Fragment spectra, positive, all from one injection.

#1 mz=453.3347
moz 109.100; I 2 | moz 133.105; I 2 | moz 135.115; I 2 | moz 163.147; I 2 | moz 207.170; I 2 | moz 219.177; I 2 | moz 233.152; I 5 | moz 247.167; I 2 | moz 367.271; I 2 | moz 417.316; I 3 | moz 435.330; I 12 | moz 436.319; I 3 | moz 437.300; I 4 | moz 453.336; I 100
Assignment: Tentative composition C30H45O3+. Confidence 0.86. Eluted at 7.6 min.
Assigned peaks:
  453.336 = precursor
  437.300 = C29H41O3+ (CH4 lost)
  435.330 = C30H43O2+ (H2O lost)
  417.316 = C30H41O+ (2 H2O lost)
  247.167 = C16H23O2+
  233.152 = C15H21O2+
  109.100 = C8H13+

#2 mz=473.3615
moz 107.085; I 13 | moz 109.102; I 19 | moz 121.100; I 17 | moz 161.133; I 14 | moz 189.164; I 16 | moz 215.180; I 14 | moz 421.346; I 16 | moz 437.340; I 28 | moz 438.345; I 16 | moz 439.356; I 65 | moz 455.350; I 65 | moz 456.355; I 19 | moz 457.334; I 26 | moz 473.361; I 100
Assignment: Composition C30H49O4+; not identified further. A better scan would help confirm this. Confidence 0.96. Eluted at 7.7 min.
Assigned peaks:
  473.361 = precursor
  457.334 = C29H45O4+ (CH4 lost)
  455.350 = C30H47O3+ (H2O lost)
  437.340 = C30H45O2+ (2 H2O lost)
  215.180 = C16H23+
  109.102 = C8H13+
  107.085 = C8H11+

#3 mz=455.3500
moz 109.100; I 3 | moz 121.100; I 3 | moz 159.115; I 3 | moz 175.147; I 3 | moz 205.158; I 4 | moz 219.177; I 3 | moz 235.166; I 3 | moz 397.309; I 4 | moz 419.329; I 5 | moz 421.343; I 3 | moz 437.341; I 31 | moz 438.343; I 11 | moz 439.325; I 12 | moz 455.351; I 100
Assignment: Likely formula C30H46O3 ([M+H]+, ion C30H47O3+). Confidence 0.78. Eluted at 7.7 min.
Assigned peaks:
  455.351 = precursor
  439.325 = C29H43O3+ (CH4 lost)
  437.341 = C30H45O2+ (H2O lost)
  419.329 = C30H43O+ (2 H2O lost)
  397.309 = C27H41O2+ (C3H6O lost)
  219.177 = C15H23O+
  205.158 = C14H21O+
  175.147 = C13H19+
  159.115 = C12H15+
  109.100 = C8H13+

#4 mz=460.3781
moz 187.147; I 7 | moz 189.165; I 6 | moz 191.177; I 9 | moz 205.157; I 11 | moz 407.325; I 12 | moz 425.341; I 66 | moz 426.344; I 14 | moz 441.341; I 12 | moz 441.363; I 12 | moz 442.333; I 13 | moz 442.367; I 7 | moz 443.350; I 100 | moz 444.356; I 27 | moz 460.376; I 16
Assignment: Likely formula C29H46O3 ([M+NH4]+, ion C29H50NO3+). Confidence 0.80. Eluted at 7.7 min.
Assigned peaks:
  460.376 = precursor
  443.350 = C29H47O3+ (NH3 lost)
  442.367 = C29H48NO2+ (H2O lost)
  425.341 = C29H45O2+ (H2O + NH3 lost)
  407.325 = C29H43O+ (2 H2O + NH3 lost)
  205.157 = C14H21O+
  187.147 = C14H19+

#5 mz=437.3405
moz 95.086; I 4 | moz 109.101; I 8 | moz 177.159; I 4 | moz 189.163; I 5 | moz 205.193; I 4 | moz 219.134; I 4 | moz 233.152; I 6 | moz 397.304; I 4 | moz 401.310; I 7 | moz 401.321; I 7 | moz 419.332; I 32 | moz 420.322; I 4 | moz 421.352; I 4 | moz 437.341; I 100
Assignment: Tentative composition C30H45O2+. Confidence 0.90. Eluted at 7.7 min.
Assigned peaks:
  437.341 = precursor
  419.332 = C30H43O+ (H2O lost)
  401.321 = C30H41+ (2 H2O lost)
  233.152 = C15H21O2+
  205.193 = C15H25+
  109.101 = C8H13+
  95.086 = C7H11+

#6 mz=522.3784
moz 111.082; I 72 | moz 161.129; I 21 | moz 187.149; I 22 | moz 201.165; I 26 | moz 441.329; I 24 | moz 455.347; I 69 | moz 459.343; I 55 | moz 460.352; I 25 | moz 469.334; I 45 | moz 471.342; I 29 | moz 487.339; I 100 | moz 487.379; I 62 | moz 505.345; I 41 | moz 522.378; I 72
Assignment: Tentative composition C30H52NO6+. Confidence 0.54. Eluted at 7.8 min.
Assigned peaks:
  522.378 = precursor
  505.345 = C30H49O6+ (NH3 lost)
  487.339 = C30H47O5+ (H2O + NH3 lost)
  469.334 = C30H45O4+ (2 H2O + NH3 lost)
  459.343 = C29H47O4+ (CH5NO2 lost)
  201.165 = C15H21+
  187.149 = C14H19+
  111.082 = C7H11O+

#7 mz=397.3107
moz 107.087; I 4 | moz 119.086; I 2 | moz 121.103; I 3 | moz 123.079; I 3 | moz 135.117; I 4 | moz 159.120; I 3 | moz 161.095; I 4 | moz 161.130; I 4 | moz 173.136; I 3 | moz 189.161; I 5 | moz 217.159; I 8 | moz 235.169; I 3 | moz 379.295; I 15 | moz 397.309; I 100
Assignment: Tentative composition C27H41O2+. Confidence 0.81. Eluted at 7.8 min.
Assigned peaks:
  397.309 = precursor
  379.295 = C27H39O+ (H2O lost)
  235.169 = C15H23O2+
  217.159 = C15H21O+
  161.095 = C11H13O+
  123.079 = C8H11O+
  119.086 = C9H11+
  107.087 = C8H11+
Ranked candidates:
  delta7-Dafachronic acid, CC(CCCC(C)C1CCC2C3=CCC4CC(=O)CCC4(C)C3CCC21C)C(=O)O as [M+H-H2O]+ 0.04
  CC(CCc1ccoc1)C1CCC2C3CC=C4CC(O)CCC4(C)C3CCC12C as [M+H]+ 0.04
  CC(C)C#CCC(C)C1CCC2C3C(=O)C=C4CC(O)CCC4(C)C3CCC12C as [M+H]+ 0.03
  something else 0.89

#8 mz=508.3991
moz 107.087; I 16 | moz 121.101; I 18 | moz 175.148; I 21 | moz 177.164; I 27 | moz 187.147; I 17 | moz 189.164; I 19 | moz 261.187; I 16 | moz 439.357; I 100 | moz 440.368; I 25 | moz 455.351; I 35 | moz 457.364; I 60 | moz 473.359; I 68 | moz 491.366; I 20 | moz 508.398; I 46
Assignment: Composition C30H54NO5+; not identified further. Confidence 1.00. Eluted at 7.9 min.
Assigned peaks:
  508.398 = precursor
  473.359 = C30H49O4+ (H2O + NH3 lost)
  455.351 = C30H47O3+ (2 H2O + NH3 lost)
  440.368 = C26H50NO4+ (C4H4O lost)
  261.187 = C17H25O2+
  187.147 = C14H19+
  175.148 = C13H19+
  107.087 = C8H11+

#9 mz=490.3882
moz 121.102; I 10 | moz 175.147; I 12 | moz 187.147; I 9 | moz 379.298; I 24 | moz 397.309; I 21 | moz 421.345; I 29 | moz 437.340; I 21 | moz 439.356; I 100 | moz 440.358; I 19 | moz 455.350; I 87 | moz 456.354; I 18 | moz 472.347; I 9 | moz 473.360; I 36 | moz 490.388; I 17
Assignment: Likely formula C30H48O4 ([M+NH4]+, ion C30H52NO4+). A better scan would help confirm this. Confidence 0.78. Eluted at 7.9 min.
Assigned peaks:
  490.388 = precursor
  473.360 = C30H49O4+ (NH3 lost)
  455.350 = C30H47O3+ (H2O + NH3 lost)
  437.340 = C30H45O2+ (2 H2O + NH3 lost)
  397.309 = C27H41O2+ (C3H11NO2 lost)
  379.298 = C27H39O+
  187.147 = C14H19+
  175.147 = C13H19+

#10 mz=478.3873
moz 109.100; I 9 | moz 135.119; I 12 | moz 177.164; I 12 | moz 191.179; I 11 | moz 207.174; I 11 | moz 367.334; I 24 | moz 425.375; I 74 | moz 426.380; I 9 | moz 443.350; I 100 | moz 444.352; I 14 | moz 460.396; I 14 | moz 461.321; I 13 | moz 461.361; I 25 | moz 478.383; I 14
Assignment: Tentative composition C29H52NO4+. Confidence 0.80. Eluted at 8.0 min.
Assigned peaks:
  478.383 = precursor
  461.361 = C29H49O4+ (NH3 lost)
  443.350 = C29H47O3+ (H2O + NH3 lost)
  367.334 = C27H43+
  207.174 = C14H23O+
  109.100 = C8H13+

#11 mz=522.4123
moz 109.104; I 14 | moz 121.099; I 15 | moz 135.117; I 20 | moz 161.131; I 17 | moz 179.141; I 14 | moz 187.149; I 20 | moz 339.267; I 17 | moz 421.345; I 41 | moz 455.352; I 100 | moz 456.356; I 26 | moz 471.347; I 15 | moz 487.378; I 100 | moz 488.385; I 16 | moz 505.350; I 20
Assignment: Likely formula C31H52O5 ([M+NH4]+, ion C31H56NO5+). Confidence 0.80. Eluted at 8.0 min.
Assigned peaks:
  487.378 = C31H51O4+ (H2O + NH3 lost)
  455.352 = C30H47O3+ (CH9NO2 lost)
  421.345 = C30H45O+
  187.149 = C14H19+
  179.141 = C12H19O+

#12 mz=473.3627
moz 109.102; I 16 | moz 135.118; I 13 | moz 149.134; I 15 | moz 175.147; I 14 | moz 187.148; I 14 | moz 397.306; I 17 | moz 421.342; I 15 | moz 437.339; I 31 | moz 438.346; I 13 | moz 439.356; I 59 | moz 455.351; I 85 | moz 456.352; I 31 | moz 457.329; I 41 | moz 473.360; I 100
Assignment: Composition C30H49O4+; not identified further. A better scan would help confirm this. Confidence 0.94. Eluted at 8.0 min.
Assigned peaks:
  473.360 = precursor
  457.329 = C29H45O4+ (CH4 lost)
  455.351 = C30H47O3+ (H2O lost)
  437.339 = C30H45O2+ (2 H2O lost)
  397.306 = C27H41O2+ (C3H8O2 lost)
  187.148 = C14H19+
  175.147 = C13H19+
  109.102 = C8H13+

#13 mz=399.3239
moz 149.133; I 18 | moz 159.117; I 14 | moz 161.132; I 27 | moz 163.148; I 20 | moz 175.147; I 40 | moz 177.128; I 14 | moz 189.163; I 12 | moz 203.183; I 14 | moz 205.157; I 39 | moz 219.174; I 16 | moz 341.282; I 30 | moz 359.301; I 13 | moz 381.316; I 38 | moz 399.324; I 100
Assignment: Likely formula C27H42O2 ([M+H]+, ion C27H43O2+). Confidence 0.82. Eluted at 8.1 min.
Assigned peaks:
  399.324 = precursor
  381.316 = C27H41O+ (H2O lost)
  341.282 = C24H37O+ (C3H6O lost)
  219.174 = C15H23O+
  205.157 = C14H21O+
  177.128 = C12H17O+
  175.147 = C13H19+
  159.117 = C12H15+

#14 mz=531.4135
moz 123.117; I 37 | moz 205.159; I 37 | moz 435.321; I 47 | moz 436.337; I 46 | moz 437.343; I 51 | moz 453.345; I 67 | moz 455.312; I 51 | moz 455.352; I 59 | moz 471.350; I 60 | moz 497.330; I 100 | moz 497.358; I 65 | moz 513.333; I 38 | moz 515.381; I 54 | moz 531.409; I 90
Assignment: Tentative composition C32H55N2O4+. This ion alone may not settle the call. Confidence 0.53. Eluted at 8.1 min.
Assigned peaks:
  531.409 = precursor
  515.381 = C31H51N2O4+ (CH4 lost)
  471.350 = C30H47O4+ (C2H8N2 lost)
  455.352 = C30H47O3+ (C2H8N2O lost)
  453.345 = C29H45N2O2+ (C3H10O2 lost)
  437.343 = C30H45O2+ (C2H10N2O2 lost)
  436.337 = C26H46NO4+ (C6H9N lost)
  205.159 = C14H21O+

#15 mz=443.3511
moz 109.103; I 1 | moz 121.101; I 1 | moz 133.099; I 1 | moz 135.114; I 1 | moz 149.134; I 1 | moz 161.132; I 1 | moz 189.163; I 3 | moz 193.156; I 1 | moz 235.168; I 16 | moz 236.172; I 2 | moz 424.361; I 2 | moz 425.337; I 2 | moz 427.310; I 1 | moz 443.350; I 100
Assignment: Tentative composition C29H47O3+. Confidence 0.84. Eluted at 8.1 min.
Assigned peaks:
  443.350 = precursor
  425.337 = C29H45O2+ (H2O lost)
  235.168 = C15H23O2+
  193.156 = C13H21O+
  133.099 = C10H13+
  109.103 = C8H13+

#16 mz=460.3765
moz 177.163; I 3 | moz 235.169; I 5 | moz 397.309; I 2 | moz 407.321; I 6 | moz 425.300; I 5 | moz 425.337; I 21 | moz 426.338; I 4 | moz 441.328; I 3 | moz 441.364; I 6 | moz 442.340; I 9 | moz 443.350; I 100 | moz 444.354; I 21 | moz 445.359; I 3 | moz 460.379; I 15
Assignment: Likely formula C29H46O3 ([M+NH4]+, ion C29H50NO3+). Confidence 0.86. Eluted at 8.1 min.
Assigned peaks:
  460.379 = precursor
  443.350 = C29H47O3+ (NH3 lost)
  425.337 = C29H45O2+ (H2O + NH3 lost)
  235.169 = C15H23O2+

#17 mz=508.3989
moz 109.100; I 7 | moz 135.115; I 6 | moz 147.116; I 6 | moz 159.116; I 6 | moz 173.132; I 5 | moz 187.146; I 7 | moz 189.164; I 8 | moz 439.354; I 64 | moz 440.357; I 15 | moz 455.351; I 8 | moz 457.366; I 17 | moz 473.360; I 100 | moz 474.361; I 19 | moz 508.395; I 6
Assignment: Likely formula C30H50O5 ([M+NH4]+, ion C30H54NO5+). Eluted at 8.2 min.

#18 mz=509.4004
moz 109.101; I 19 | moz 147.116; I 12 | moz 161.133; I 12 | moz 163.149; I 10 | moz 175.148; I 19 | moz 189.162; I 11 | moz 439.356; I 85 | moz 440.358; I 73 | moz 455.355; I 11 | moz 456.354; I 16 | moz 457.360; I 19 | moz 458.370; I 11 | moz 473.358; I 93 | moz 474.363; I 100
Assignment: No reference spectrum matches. Formula: undetermined. Precursor loses H2O + NH3 to 474.363. Eluted at 8.3 min.

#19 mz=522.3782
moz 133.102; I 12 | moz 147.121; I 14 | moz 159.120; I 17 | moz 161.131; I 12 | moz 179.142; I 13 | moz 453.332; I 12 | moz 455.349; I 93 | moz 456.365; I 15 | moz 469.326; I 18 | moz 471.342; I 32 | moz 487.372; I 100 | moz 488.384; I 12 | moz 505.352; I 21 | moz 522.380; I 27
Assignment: Tentative composition C30H52NO6+. Eluted at 8.3 min.

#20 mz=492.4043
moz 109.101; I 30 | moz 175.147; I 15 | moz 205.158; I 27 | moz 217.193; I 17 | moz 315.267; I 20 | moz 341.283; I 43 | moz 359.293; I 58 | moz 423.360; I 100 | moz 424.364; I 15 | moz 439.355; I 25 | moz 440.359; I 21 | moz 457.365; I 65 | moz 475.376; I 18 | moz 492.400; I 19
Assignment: Composition C30H54NO4+; not identified further. Confidence 1.00. Eluted at 8.4 min.
Assigned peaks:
  492.400 = precursor
  475.376 = C30H51O4+ (NH3 lost)
  457.365 = C30H49O3+ (H2O + NH3 lost)
  439.355 = C30H47O2+ (2 H2O + NH3 lost)
  359.293 = C24H39O2+
  315.267 = C22H35O+
  217.193 = C16H25+
  205.158 = C14H21O+
  175.147 = C13H19+
  109.101 = C8H13+

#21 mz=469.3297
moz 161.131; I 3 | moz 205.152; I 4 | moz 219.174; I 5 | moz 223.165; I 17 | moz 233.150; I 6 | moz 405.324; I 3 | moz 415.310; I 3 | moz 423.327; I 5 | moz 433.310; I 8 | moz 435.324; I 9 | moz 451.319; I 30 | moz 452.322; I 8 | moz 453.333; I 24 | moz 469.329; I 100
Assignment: Composition C30H45O4+; not identified further. Eluted at 8.4 min.

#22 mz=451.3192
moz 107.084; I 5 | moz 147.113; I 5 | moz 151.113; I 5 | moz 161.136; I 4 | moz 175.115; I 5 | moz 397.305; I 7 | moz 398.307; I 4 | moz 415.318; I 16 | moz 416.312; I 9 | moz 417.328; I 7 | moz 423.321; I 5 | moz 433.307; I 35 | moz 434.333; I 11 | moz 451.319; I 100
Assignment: Tentative composition C30H43O3+. Confidence 0.50. Eluted at 8.5 min.
Assigned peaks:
  451.319 = precursor
  433.307 = C30H41O2+ (H2O lost)
  423.321 = C29H43O2+ (CO lost)
  397.305 = C27H41O2+ (C3H2O lost)
  151.113 = C10H15O+
  107.084 = C8H11+

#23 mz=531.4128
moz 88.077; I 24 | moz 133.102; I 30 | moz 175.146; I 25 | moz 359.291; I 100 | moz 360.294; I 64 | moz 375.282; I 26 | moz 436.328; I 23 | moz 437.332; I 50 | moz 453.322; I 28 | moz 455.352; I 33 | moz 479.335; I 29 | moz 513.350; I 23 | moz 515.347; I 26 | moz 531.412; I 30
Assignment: Tentative composition C32H55N2O4+. This ion alone may not settle the call. Confidence 0.65. Eluted at 8.5 min.
Assigned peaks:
  531.412 = precursor
  455.352 = C30H47O3+ (C2H8N2O lost)
  437.332 = C25H45N2O4+ (C7H10 lost)
  175.146 = C13H19+
  133.102 = C10H13+
  88.077 = C4H10NO+

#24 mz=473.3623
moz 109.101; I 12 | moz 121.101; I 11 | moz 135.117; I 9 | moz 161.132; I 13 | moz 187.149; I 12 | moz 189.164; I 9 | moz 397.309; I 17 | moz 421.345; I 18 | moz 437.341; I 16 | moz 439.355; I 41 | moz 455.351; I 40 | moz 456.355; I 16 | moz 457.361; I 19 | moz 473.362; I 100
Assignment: Composition C30H49O4+; not identified further. A better scan would help confirm this. Confidence 0.95. Eluted at 8.6 min.
Assigned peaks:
  473.362 = precursor
  455.351 = C30H47O3+ (H2O lost)
  437.341 = C30H45O2+ (2 H2O lost)
  397.309 = C27H41O2+ (C3H8O2 lost)
  187.149 = C14H19+
  109.101 = C8H13+

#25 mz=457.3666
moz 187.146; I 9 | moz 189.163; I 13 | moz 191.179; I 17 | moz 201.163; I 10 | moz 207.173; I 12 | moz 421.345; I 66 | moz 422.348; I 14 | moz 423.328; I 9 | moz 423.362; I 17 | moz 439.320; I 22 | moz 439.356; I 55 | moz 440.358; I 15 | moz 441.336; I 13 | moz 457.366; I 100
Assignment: Likely formula C30H48O3 ([M+H]+, ion C30H49O3+). Confidence 0.87. Eluted at 8.6 min.
Assigned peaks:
  457.366 = precursor
  441.336 = C29H45O3+ (CH4 lost)
  439.356 = C30H47O2+ (H2O lost)
  423.328 = C29H43O2+ (CH6O lost)
  421.345 = C30H45O+ (2 H2O lost)
  207.173 = C14H23O+
  201.163 = C15H21+
  187.146 = C14H19+

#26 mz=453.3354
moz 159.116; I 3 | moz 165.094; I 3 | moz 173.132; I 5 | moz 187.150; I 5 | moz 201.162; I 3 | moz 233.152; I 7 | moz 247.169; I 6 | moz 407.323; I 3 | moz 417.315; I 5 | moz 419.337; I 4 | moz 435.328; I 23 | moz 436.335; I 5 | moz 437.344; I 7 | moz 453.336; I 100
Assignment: Tentative composition C30H45O3+. Confidence 0.89. Eluted at 8.6 min.
Assigned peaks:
  453.336 = precursor
  435.328 = C30H43O2+ (H2O lost)
  417.315 = C30H41O+ (2 H2O lost)
  247.169 = C16H23O2+
  233.152 = C15H21O2+
  201.162 = C15H21+
  173.132 = C13H17+
  159.116 = C12H15+
Ranked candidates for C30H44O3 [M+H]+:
  Wilforlide B, CC12CC(OC1=O)C1(C)CCC3(C)C(=CCC4C5(C)CCC(=O)C(C)(C)C5CCC43C)C1C2 0.15
  something else 0.85

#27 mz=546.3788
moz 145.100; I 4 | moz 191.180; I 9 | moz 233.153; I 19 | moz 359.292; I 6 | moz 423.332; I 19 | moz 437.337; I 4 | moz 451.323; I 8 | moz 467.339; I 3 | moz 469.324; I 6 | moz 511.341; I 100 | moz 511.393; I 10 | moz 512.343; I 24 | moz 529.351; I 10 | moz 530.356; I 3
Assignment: Tentative composition C32H52NO6+. Confidence 0.57. Eluted at 8.7 min.
Assigned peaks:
  529.351 = C32H49O6+ (NH3 lost)
  511.341 = C32H47O5+ (H2O + NH3 lost)
  451.323 = C30H43O3+ (C2H9NO3 lost)
  359.292 = C24H39O2+
  233.153 = C15H21O2+

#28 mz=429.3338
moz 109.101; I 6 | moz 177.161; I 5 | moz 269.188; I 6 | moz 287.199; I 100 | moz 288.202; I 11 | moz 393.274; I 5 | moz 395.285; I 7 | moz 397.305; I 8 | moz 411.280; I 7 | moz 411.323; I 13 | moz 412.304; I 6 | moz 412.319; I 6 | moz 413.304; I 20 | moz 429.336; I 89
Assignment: Tentative composition C28H45O3+. Confidence 0.57. Eluted at 8.7 min.
Assigned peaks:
  429.336 = precursor
  413.304 = C27H41O3+ (CH4 lost)
  411.323 = C28H43O2+ (H2O lost)
  397.305 = C27H41O2+ (CH4O lost)
  287.199 = C19H27O2+
  269.188 = C19H25O+
  109.101 = C8H13+

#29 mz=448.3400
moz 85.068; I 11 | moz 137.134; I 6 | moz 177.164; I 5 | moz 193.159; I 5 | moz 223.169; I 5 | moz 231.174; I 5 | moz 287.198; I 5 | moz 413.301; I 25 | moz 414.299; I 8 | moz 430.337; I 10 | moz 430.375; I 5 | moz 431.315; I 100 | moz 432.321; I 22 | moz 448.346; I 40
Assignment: Tentative composition C27H46NO4+. Confidence 0.85. Eluted at 8.8 min.
Assigned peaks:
  448.346 = precursor
  431.315 = C27H43O4+ (NH3 lost)
  414.299 = C26H40NO3+ (CH6O lost)
  413.301 = C27H41O3+ (H2O + NH3 lost)
  287.198 = C19H27O2+
  231.174 = C16H23O+
  223.169 = C14H23O2+
  193.159 = C13H21O+
  137.134 = C10H17+
Ranked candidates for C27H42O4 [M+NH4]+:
  Hecogenin, CC1CCC2(OC1)OC1CC3C4CCC5CC(O)CCC5(C)C4CC(=O)C3(C)C1C2C 0.30
  CC(CCCC(C)C1CCC2C3C(O)CC4=CC(=O)CCC4(C)C3CCC12C)C(=O)O 0.05
  CC1=C(CCC(C)CO)OC2CC3C4CCC5CC(O)CCC5(C)C4CC(=O)C3(C)C12 0.04
  something else 0.61

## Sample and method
Source: Euphorbia fiherenensis
Instrument: Maxis II q-TOF
Preparation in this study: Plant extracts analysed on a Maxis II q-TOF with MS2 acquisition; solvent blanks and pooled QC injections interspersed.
Data set: Various plant parts
